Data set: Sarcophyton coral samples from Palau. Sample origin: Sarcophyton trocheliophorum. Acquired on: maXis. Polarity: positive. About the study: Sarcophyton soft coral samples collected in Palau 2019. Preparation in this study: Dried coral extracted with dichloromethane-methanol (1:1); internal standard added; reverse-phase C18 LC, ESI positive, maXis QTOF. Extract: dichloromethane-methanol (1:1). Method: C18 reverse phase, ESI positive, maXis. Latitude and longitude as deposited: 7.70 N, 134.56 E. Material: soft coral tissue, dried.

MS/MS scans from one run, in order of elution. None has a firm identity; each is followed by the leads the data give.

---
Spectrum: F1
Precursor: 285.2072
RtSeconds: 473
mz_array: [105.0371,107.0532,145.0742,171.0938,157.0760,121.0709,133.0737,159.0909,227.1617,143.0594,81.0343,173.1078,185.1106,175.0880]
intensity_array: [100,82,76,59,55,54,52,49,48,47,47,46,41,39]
Fragments with one fitting formula: 173.1078 C11H13N2+, 157.0760 C10H9N2+. No formula scored well. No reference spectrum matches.

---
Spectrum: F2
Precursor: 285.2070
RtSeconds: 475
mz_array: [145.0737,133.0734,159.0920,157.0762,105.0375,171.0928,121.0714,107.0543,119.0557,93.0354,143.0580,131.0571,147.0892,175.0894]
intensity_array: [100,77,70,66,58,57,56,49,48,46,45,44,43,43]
Fragments with one fitting formula: 157.0762 C10H9N2+. No formula scored well. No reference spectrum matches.

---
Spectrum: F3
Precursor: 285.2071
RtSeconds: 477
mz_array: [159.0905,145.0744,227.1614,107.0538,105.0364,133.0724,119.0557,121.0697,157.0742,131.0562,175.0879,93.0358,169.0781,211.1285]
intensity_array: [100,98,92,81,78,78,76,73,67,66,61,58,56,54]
No formula scored well. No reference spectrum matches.

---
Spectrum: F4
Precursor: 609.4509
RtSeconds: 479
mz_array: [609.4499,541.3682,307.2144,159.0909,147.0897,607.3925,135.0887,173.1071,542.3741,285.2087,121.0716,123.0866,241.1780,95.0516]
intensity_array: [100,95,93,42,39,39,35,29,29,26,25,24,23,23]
Fragments with one fitting formula: 173.1071 C11H13N2+. No formula scored well. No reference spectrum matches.

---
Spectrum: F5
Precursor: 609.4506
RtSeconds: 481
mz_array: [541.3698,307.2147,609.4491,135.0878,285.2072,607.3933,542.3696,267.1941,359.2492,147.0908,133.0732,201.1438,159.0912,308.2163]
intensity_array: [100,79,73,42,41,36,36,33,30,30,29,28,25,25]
No formula scored well. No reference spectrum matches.

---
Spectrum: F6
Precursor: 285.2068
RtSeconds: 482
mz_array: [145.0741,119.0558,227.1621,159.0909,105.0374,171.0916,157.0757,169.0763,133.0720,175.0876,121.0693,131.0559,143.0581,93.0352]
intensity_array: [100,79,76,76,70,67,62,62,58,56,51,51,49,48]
Fragments with one fitting formula: 171.0916 C11H11N2+, 157.0757 C10H9N2+. No formula scored well. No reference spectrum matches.

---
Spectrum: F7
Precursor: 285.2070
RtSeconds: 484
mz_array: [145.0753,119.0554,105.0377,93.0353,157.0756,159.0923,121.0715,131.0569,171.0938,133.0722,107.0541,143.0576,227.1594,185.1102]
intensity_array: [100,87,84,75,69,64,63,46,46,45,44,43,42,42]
Fragments with one fitting formula: 157.0756 C10H9N2+. No formula scored well. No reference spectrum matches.

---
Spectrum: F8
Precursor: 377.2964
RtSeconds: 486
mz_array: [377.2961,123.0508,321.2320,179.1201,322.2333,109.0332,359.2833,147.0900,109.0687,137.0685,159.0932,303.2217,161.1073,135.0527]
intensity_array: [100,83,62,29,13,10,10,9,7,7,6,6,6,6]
Mass differences fit C4H8 to 321.2320. Fragments with one fitting formula: 161.1073 C10H13N2+. No formula scored well. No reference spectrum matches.

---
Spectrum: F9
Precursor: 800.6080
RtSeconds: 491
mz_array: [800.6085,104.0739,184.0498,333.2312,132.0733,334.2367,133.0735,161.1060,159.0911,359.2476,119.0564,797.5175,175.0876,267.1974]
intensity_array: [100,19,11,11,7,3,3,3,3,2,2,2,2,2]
No formula scored well. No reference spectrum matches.

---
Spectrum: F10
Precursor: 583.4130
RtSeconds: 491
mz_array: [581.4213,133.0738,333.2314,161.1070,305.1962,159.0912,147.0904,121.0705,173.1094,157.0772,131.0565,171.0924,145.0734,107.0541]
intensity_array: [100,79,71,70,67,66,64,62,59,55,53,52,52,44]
Fragments with one fitting formula: 161.1070 C10H13N2+. No formula scored well. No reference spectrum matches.

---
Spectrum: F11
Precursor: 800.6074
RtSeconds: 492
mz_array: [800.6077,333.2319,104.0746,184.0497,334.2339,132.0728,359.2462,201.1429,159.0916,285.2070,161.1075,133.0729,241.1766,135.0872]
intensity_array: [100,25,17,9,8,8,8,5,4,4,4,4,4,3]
Fragments with one fitting formula: 161.1075 C10H13N2+. No formula scored well. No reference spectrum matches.

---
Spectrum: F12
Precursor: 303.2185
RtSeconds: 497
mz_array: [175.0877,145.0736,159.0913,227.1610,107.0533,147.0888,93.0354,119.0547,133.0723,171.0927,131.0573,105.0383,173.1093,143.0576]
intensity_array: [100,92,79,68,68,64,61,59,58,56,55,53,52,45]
No formula scored well. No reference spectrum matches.

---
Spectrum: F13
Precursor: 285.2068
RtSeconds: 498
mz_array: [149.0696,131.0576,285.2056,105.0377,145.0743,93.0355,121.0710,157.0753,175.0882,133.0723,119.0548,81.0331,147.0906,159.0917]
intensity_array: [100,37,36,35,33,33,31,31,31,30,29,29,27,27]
No formula scored well. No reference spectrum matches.

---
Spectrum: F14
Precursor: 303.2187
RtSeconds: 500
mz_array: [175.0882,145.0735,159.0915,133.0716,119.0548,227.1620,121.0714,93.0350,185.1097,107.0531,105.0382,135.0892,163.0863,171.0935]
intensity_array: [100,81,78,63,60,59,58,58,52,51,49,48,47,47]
No formula scored well. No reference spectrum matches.

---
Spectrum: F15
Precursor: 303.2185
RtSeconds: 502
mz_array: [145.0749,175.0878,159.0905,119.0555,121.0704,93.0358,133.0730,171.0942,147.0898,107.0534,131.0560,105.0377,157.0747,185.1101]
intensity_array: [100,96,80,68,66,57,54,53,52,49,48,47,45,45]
No formula scored well. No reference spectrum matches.

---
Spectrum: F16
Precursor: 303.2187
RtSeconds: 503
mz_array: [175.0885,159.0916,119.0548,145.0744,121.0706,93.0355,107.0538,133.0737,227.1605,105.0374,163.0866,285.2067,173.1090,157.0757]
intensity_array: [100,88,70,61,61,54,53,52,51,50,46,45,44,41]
Mass differences fit H2O to 285.2067. Fragments with one fitting formula: 157.0757 C10H9N2+. No formula scored well. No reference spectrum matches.

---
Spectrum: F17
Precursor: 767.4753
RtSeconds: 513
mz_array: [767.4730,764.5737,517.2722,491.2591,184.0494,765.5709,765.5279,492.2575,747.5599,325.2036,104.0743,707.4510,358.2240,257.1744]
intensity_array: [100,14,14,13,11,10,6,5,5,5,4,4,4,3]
Mass differences fit C2H4O2 to 707.4510. No formula scored well. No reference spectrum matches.

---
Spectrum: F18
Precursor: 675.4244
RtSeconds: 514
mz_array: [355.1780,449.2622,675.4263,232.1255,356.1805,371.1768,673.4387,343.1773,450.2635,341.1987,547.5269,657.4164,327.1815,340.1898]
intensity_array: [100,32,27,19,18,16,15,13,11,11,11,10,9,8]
No formula scored well. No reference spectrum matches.

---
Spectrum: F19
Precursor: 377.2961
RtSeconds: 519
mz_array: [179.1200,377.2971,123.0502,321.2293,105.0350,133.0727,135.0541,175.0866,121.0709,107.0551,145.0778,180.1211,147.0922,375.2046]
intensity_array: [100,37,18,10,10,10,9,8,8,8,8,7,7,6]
Fragments with one fitting formula: 147.0922 C9H11N2+. No formula scored well. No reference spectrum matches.

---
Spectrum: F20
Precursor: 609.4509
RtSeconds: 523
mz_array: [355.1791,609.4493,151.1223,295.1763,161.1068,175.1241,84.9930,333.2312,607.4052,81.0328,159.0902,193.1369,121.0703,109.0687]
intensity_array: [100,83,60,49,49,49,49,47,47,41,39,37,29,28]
Fragments with one fitting formula: 161.1068 C10H13N2+. No formula scored well. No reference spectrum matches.

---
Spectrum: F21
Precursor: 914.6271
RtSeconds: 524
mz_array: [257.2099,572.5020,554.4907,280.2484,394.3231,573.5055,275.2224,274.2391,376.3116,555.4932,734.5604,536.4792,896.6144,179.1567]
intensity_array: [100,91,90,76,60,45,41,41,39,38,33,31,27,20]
Mass differences fit H2O to 896.6144, C6H12O6 to 734.5604. No formula scored well. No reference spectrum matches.

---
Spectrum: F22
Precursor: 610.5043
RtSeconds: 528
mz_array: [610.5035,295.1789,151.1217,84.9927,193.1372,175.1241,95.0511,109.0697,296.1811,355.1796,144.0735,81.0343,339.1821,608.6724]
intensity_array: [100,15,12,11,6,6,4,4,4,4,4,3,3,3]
No formula scored well. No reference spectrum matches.

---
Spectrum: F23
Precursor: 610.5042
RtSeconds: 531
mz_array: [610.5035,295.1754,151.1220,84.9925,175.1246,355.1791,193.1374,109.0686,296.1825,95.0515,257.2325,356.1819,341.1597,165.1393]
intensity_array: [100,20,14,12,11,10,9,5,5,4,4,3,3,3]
No formula scored well. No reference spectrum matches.

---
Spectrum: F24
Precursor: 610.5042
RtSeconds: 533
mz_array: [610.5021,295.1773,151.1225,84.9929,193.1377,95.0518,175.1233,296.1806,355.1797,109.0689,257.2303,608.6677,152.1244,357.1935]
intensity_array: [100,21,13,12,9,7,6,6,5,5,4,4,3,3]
Fragments with one fitting formula: 151.1225 C9H15N2+. No formula scored well. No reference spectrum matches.

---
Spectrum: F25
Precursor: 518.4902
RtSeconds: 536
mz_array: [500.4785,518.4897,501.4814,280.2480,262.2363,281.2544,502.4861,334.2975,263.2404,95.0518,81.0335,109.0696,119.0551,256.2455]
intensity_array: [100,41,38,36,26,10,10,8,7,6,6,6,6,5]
Mass differences fit H2O to 500.4785. Fragments with one fitting formula: 81.0335 C5H5O+. No formula scored well. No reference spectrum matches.

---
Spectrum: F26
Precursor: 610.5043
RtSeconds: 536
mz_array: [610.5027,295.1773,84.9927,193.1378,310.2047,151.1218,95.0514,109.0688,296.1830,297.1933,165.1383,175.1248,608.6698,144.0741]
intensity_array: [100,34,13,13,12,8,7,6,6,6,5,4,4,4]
Fragments with one fitting formula: 165.1383 C10H17N2+. No formula scored well. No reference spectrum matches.

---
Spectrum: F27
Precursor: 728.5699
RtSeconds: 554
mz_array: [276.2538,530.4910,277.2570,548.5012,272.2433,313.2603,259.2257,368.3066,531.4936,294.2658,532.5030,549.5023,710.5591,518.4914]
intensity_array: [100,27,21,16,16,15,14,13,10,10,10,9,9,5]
Probably HexCer 35:2;O3, C41H77NO9, as [M+H]+. A better scan would help confirm this.
Fragment ions: 710.5591 C41H76NO8+ | 549.5023 C39H65O+ | 518.4914 C34H64NO2+ | 368.3066 C26H40O+• | 276.2538 C15H34NO3+

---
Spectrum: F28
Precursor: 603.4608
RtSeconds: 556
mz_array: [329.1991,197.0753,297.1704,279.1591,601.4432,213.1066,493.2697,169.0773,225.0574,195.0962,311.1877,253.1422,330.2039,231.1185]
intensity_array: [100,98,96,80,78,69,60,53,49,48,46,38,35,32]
No formula scored well. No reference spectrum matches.

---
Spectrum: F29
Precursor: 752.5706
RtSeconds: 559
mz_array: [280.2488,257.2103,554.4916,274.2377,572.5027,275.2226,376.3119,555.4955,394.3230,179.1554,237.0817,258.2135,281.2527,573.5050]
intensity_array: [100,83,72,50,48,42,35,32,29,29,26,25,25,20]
No formula scored well. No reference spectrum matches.
